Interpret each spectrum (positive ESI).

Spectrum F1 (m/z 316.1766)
ion 149.0581: 98 "C9H9O2+",
ion 150.0582: 14,
ion 155.0698: 19 "C8H11O3+",
ion 192.0557: 12,
ion 216.1192: 14,
ion 218.9355: 12,
ion 243.1512: 11,
ion 257.1000: 22 "C12H17O6+ (loss of C3H9N)",
ion 275.0006: 14,
ion 316.1768: 100 "C15H26NO6+ precursor"
Interpretation: [M+NH4]+ of C15H22O6; best candidate, uncertain: 2-[2-[2-(2-hydroxyethoxy)ethoxy]ethoxy]ethyl benzoate, O=C(OCCOCCOCCOCCO)c1ccccc1. A better scan would help confirm this. Estimated probability 0.68. Retention time: 127 s.
Candidates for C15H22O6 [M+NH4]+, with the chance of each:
0.68 2-[2-[2-(2-hydroxyethoxy)ethoxy]ethoxy]ethyl benzoate, O=C(OCCOCCOCCOCCO)c1ccccc1
0.32 something else

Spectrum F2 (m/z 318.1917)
ion 85.0243: 2,
ion 139.0733: 6 "C8H11O2+",
ion 149.0558: 2,
ion 157.0834: 14,
ion 175.0951: 9 "C8H15O4+",
ion 213.1110: 2 "C11H17O4+",
ion 259.1149: 7 "C12H19O6+ (loss of C3H9N)",
ion 261.1195: 2,
ion 316.2151: 2,
ion 318.1923: 100 "C15H28NO6+ precursor"
Interpretation: Tentative composition C15H28NO6+. Estimated probability 0.80. Retention time: 139 s.

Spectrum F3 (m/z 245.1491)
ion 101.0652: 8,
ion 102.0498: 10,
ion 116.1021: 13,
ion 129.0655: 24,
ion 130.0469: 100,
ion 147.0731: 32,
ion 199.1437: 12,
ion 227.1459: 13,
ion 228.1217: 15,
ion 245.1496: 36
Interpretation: Composition C11H21N2O4+; not identified further. Some main peaks are unassigned, so the spectrum may be mixed. Retention time: 145 s.

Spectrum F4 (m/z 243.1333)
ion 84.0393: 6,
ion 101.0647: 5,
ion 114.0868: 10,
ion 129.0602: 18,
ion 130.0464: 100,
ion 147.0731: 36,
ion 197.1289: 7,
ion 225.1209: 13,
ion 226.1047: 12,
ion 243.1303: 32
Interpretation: Likely formula C11H18N2O4 ([M+H]+, ion C11H19N2O4+). Some main peaks are unassigned, so the spectrum may be mixed. Retention time: 136 s.

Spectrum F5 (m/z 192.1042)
ion 97.0581: 5,
ion 115.0724: 26,
ion 156.0432: 3,
ion 157.0500: 3,
ion 161.0397: 6,
ion 170.0458: 13,
ion 175.0769: 100 "C8H15O2S+ (loss of NH3)",
ion 176.0794: 7,
ion 179.0496: 4,
ion 192.1078: 9
Interpretation: Tentative composition C8H18NO2S+. Estimated probability 0.72. Retention time: 133 s.

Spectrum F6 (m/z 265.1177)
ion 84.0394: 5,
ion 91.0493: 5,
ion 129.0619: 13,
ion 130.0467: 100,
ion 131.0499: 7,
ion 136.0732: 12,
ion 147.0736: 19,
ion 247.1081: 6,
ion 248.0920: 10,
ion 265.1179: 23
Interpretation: Composition C13H17N2O4+; not identified further. A better scan would help confirm this. Some main peaks are unassigned, so the spectrum may be mixed. Retention time: 131 s.

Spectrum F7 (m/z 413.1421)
ion 120.0652: 7 "C4H10NO3+",
ion 130.0469: 8,
ion 136.0575: 31,
ion 137.0656: 4,
ion 162.0401: 27,
ion 259.0760: 4,
ion 265.1128: 4 "C8H17N4O6+",
ion 281.0530: 3,
ion 281.0998: 100,
ion 282.1037: 15
Interpretation: Likely N6-Threonylcarbamoyladenosine, CC(O)C(NC(=O)Nc1ncnc2c1ncn2C1OC(CO)C(O)C1O)C(=O)O (C15H20N6O8, [M+H]+). Class: Purine nucleosides. Estimated probability 0.76. Retention time: 131 s.
Candidates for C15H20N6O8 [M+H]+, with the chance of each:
0.76 N6-Threonylcarbamoyladenosine, CC(O)C(NC(=O)Nc1ncnc2c1ncn2C1OC(CO)C(O)C1O)C(=O)O
0.05 CC(O)C(NC(=O)N(c1ncnc2nc[nH]c12)C1OC(CO)C(O)C1O)C(=O)O
0.03 CC(O)C(NC(=O)Nc1ncnc2nc[nH]c12)C(=O)OC1OC(CO)C(O)C1O
0.16 something else

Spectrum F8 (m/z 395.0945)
ion 149.0934: 12 "C8H14NaO+",
ion 165.0857: 23,
ion 181.0097: 14 "C6H6NaO5+",
ion 209.1304: 11,
ion 219.0608: 100 "C10H12NaO4+",
ion 246.0998: 10,
ion 275.1330: 11,
ion 378.1447: 11,
ion 393.1551: 16,
ion 395.0921: 36 "C16H20NaO10+ precursor"
Interpretation: Likely formula C16H20O10 ([M+Na]+, ion C16H20NaO10+). A better scan would help confirm this. Estimated probability 0.76. Retention time: 141 s.

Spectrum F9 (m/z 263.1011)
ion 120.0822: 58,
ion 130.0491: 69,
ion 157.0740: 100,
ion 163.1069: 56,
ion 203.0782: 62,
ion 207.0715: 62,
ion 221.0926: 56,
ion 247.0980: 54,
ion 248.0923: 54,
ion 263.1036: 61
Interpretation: Composition C13H15N2O4+; not identified further. A better scan would help confirm this. Retention time: 137 s.

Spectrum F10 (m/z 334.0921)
ion 130.0607: 69,
ion 149.0574: 100 "C9H9O2+",
ion 170.0589: 85 "C11H8NO+",
ion 212.0718: 38 "C13H10NO2+",
ion 216.1010: 31 "C13H14NO2+",
ion 270.0702: 48,
ion 270.1548: 33,
ion 298.0728: 44 "C16H12NO5+ (loss of 2 H2O)",
ion 315.2005: 41,
ion 332.1413: 35
Interpretation: Tentative composition C16H16NO7+. A better scan would help confirm this. Estimated probability 0.79. Retention time: 146 s.

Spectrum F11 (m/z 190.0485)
ion 136.9597: 2,
ion 137.9426: 3,
ion 144.0412: 10,
ion 145.0443: 1,
ion 146.0113: 1,
ion 146.0573: 4,
ion 162.0532: 35 "C9H8NO2+ (loss of CO)",
ion 163.0593: 1,
ion 171.1064: 1,
ion 190.0481: 100 "C10H8NO3+ precursor"
Interpretation: Likely formula C10H7NO3 ([M+H]+, ion C10H8NO3+). Class: Quinolines and derivatives. A better scan would help confirm this. Estimated probability 0.92. Retention time: 121 s.

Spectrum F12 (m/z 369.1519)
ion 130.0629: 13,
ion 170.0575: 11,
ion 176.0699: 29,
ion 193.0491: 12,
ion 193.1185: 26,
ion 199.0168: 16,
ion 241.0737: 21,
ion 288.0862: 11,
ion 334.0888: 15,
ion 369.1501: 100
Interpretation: Tentative composition C16H26NaO8+. The call may need more than this one scan. Retention time: 149 s.

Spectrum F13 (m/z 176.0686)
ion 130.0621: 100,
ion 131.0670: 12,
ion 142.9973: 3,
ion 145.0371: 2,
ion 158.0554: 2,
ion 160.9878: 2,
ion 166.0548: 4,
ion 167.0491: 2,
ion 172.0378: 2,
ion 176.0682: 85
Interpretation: Composition C10H10NO2+; not identified further. A better scan would help confirm this. Retention time: 150 s.

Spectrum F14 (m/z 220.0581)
ion 88.0331: 6,
ion 138.0984: 6,
ion 146.0603: 8 "C9H8NO+ (loss of C2H2O3)",
ion 172.0394: 9 "C10H6NO2+ (loss of CH4O2)",
ion 174.0557: 12 "C10H8NO2+ (loss of CH2O2)",
ion 183.1029: 6,
ion 192.0638: 51 "C10H10NO3+ (loss of CO)",
ion 193.0683: 6,
ion 201.1138: 7,
ion 220.0591: 100 "C11H10NO4+ precursor"
Interpretation: Likely formula C11H9NO4 ([M+H]+, ion C11H10NO4+). A better scan would help confirm this. Estimated probability 0.76. Retention time: 141 s.
Candidates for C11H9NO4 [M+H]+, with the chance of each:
0.12 4-hydroxy-8-methoxyquinoline-2-carboxylic acid, COc1cccc2c(O)cc(C(=O)O)nc12
0.09 6-Methoxykynurenic acid, COc1ccc2[nH]c(C(=O)O)cc(=O)c2c1
0.08 7-hydroxy-8-methyl-4-oxo-1H-quinoline-2-carboxylic acid, Cc1c(O)ccc2c(=O)cc(C(=O)O)[nH]c12
0.71 something else

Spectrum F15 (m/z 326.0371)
ion 150.0505: 7,
ion 233.0316: 6,
ion 260.0213: 11 "C10H6N5O2S+ (loss of CH6OS)",
ion 261.0368: 8,
ion 279.9881: 11,
ion 280.0310: 11 "C10H10N5OS2+ (loss of CH2O2)",
ion 281.0052: 6,
ion 295.0172: 8,
ion 308.0277: 34 "C11H10N5O2S2+ (loss of H2O)",
ion 326.0392: 100 "C11H12N5O3S2+ precursor"
Interpretation: [M+H]+ of C11H11N5O3S2; best candidate, uncertain: Urothion, CSc1c(C(O)CO)sc2nc3nc(N)[nH]c(=O)c3nc12. Estimated probability 0.53. Retention time: 126 s.
Candidates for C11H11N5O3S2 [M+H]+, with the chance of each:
0.53 Urothion, CSc1c(C(O)CO)sc2nc3nc(N)[nH]c(=O)c3nc12
0.47 something else

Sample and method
Species: Homo sapiens
Instrument: maXis
Clinical group: healthy
Material: urine
Study: DrugMetabolism
